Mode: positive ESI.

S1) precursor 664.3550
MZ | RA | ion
133.084 | 405 | C6H13O3+
143.085 | 565 | C11H11+
145.099 | 252 | C11H13+
157.100 | 239 | C12H13+
227.177 | 916 | C17H23+
228.176 | 260 | 
287.199 | 260 | C19H27O2+
549.266 | 458 | C29H41O10+
587.304 | 1000 | C29H47O12+
609.289 | 628 | 
Annotation: Ion formula probably C31H54NO14+. This ion alone may not settle the call. Eluted at 5.7 min.

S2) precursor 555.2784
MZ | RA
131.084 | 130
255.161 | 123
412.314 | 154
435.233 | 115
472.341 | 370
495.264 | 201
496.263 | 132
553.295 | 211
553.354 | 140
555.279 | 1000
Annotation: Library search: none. No confident formula. Eluted at 5.7 min.

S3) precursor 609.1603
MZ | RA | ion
163.037 | 428 | C9H7O3+
193.048 | 653 | C10H9O4+
207.064 | 1000 | C11H11O4+
237.075 | 898 | C12H13O5+
399.113 | 466 | 
429.111 | 449 | 
430.138 | 296 | 
547.339 | 241 | 
591.152 | 238 | 
607.287 | 265 | 
Annotation: C31H29O13+; most likely C31H28O13 as [M+H]+. No structure assigned. A better scan would help confirm this. Eluted at 5.6 min.

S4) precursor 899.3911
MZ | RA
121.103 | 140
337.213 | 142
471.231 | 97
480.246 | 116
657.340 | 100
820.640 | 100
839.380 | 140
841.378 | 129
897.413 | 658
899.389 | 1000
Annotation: Ion formula probably C41H64NaO20+. A better scan would help confirm this. Eluted at 5.7 min.

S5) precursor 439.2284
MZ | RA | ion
95.084 | 48 | C7H11+
135.115 | 34 | C10H15+
177.166 | 55 | 
318.203 | 33 | 
319.186 | 89 | 
377.225 | 33 | C20H34NaO5+
379.207 | 85 | C19H32NaO6+
380.214 | 38 | 
437.248 | 203 | 
439.229 | 1000 | C21H36NaO8+ precursor
Annotation: Ion formula probably C21H36NaO8+. Eluted at 5.6 min.

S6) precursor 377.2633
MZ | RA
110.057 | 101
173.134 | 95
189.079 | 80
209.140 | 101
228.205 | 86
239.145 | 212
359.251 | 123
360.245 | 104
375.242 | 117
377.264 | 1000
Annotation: Ion formula probably C21H38NaO4+. This ion alone may not settle the call. Eluted at 5.7 min.

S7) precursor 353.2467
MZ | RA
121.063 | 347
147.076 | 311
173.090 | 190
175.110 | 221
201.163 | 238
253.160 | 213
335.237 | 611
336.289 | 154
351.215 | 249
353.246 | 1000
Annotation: Ion formula probably C24H33O2+. Eluted at 5.6 min.

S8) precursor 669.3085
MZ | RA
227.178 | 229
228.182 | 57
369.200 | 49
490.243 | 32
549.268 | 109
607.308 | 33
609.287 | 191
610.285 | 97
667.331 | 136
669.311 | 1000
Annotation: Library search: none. No confident formula. Neutral losses: C2H4O2 to 609.287. Eluted at 5.7 min.

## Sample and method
Organism: Homo sapiens
MS platform: maXis impact HD
Method: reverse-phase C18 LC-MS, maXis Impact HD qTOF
Material: stool (fecal swab)
Extract: 90% ethanol-water
Study: American Gut Phase 1 - Metabolomics
Keywords: human, stool, fecal, metabolome
